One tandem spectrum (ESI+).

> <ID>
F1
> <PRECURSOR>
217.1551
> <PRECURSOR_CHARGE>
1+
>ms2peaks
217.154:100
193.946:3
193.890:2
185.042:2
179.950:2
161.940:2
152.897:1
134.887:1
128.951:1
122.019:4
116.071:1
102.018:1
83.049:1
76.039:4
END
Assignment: Fragments with one fitting formula: 116.071 C5H10NO2+, 102.018 C3H4NO3+, 83.049 C5H7O+, 76.039 C2H6NO2+. No confident formula. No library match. Observed at 0.7 min.

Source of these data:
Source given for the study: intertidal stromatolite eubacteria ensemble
MS platform: Q Exactive
Preparation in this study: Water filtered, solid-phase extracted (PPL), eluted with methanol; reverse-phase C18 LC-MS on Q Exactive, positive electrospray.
Site: S1
Extract: methanol (100%)
Setting: stromatolite barrage pool
Material: pool water (dissolved organic matter)
Method: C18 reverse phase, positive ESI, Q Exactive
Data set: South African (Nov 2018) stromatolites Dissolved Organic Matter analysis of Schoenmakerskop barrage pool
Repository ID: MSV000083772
